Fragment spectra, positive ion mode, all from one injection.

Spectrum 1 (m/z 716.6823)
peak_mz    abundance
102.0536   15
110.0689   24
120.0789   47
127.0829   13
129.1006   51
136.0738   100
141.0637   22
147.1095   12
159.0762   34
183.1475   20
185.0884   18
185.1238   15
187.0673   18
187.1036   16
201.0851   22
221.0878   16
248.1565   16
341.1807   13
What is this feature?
Low-mass fragments fit 102.0536 C4H8NO2+. Formula: undetermined. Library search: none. tR 5.7 min.

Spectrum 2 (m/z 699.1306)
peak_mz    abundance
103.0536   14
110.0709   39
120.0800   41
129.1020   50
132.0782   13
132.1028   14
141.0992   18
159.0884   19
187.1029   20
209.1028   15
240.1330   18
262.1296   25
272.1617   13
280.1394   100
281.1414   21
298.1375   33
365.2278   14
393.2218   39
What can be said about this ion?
Low-mass fragments fit 103.0536 C8H7+. Formula: undetermined. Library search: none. tR 6.1 min.

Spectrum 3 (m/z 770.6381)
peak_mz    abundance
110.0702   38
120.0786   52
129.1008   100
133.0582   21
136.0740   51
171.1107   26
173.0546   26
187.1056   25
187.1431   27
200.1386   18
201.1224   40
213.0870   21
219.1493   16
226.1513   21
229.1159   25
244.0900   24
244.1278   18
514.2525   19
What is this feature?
Formula: undetermined. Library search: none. tR 5.8 min.

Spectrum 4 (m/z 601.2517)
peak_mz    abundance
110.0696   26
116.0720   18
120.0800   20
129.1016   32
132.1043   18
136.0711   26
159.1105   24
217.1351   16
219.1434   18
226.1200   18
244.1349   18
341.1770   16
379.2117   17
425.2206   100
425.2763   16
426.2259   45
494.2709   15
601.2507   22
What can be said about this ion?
Losses from the precursor: C6H8O6 to 425.2206. Formula: undetermined. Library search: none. tR 5.8 min.

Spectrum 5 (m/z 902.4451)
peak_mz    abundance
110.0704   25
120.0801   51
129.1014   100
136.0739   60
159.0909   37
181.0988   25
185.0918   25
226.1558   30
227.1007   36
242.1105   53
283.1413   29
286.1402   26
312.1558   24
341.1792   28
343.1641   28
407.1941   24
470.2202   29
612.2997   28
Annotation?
Formula: undetermined. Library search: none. tR 5.8 min.

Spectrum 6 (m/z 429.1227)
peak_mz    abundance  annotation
111.0907   9          C6H11N2+
112.0766   2
218.0171   2
227.0804   4
237.0144   4
253.0271   3
281.0208   3
301.0280   100
302.0311   14
310.0929   2
393.1021   3
411.1122   13         C17H17F6N2O3+ (loss of H2O)
412.1172   8
Annotation?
Ion C17H19F6N2O4+, likely [M+H]+ of C17H18F6N2O4; structure open. Class: Benzene and substituted derivatives. tR 6.1 min.
Possible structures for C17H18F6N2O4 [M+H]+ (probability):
O=C(NCC1(O)C=CNCC1)c1cc(OCC(F)(F)F)ccc1OCC(F)(F)F (in silico), p=0.07
O=C(NC1CCCCC1=NO)c1cc(OCC(F)(F)F)ccc1OCC(F)(F)F (in silico), p=0.05
O=C(NCC1CCCC=[N+]1[O-])c1cc(OCC(F)(F)F)ccc1OCC(F)(F)F (in silico), p=0.05
not listed, p=0.83

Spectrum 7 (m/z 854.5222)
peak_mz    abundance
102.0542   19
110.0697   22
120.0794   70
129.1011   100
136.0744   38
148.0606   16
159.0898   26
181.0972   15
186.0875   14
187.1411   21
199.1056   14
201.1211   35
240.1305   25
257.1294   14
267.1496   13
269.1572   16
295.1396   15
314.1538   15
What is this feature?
Low-mass fragments fit 102.0542 C4H8NO2+. Formula: undetermined. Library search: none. tR 6.1 min.

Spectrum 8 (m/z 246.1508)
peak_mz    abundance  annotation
99.0248    13         C5H7S+
101.0405   20         C5H9S+
105.0023   17
107.0862   14
111.0807   15         C7H11O+
116.0574   13
120.0090   15
121.0971   15
142.1585   100        C9H20N+
154.1599   33
166.1565   13
180.1741   13         C12H22N+ (loss of H2O2S)
183.1160   14
200.1445   73         C11H22NS+ (loss of CH2O2)
201.1510   22
202.1446   14
229.1237   28         C12H21O2S+ (loss of NH3)
246.1516   24         C12H24NO2S+ (precursor)
Annotation?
The ion is C12H24NO2S+. This scan alone may not settle the call. tR 6.0 min.

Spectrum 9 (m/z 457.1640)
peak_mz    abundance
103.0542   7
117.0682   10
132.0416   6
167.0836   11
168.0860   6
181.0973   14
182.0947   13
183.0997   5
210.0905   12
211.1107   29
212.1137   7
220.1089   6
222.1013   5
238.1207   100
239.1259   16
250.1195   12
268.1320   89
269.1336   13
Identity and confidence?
Low-mass fragments fit 103.0542 C8H7+. Formula: undetermined. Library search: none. tR 6.1 min.

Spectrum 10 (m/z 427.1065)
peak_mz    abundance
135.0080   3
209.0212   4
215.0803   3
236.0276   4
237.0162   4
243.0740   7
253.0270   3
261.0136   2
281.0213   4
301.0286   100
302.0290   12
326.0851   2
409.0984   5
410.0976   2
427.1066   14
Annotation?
Formula candidates: C16H19N4O10+, score 0.08. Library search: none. tR 6.1 min.

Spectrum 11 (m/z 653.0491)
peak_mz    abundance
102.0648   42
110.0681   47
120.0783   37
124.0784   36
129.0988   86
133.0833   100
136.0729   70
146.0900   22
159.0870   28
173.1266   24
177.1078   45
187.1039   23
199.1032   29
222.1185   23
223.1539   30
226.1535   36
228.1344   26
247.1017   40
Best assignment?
Low-mass fragments fit 102.0648 C3H8N3O+. Formula: undetermined. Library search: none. tR 5.7 min.

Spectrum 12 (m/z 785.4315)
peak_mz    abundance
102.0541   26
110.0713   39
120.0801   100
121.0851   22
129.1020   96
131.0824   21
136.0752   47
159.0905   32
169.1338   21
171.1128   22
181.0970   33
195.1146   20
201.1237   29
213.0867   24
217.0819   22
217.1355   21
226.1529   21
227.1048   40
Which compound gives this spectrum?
Low-mass fragments fit 169.1338 C9H17N2O+, 159.0905 C10H11N2+, 102.0541 C4H8NO2+. Commonly read as 159.0905 (tryptophan immonium), though other structures fit. Formula: undetermined. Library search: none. tR 5.9 min.

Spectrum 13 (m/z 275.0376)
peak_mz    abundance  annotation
122.9989   6          C7H4Cl+
128.0603   7
129.0690   13         C10H9+
155.0556   2
158.9754   100        C7H5Cl2+
159.9786   12
160.9719   53
161.9758   4
205.1008   4
Which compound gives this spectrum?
Tentative composition C16H13Cl2+. tR 6.2 min.

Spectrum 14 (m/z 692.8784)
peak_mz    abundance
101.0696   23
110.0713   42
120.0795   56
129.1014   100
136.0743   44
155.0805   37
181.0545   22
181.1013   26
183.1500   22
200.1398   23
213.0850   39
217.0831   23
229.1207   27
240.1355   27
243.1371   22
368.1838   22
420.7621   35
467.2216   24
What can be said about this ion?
Low-mass fragments fit 101.0696 C4H9N2O+. Formula: undetermined. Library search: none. tR 5.8 min.

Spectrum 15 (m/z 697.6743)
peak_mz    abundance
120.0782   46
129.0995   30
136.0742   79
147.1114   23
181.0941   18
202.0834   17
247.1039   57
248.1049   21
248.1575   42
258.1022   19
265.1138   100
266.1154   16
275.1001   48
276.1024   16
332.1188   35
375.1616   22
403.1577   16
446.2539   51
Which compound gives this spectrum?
Low-mass fragments fit 147.1114 C6H15N2O2+. Formula: undetermined. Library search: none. tR 5.7 min.

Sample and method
Sample origin: Homo sapiens
Acquired on: maXis
Study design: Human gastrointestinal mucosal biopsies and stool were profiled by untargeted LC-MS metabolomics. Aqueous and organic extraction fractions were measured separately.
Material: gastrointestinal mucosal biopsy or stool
Method: aqueous extract, maXis
Study: Human dataset
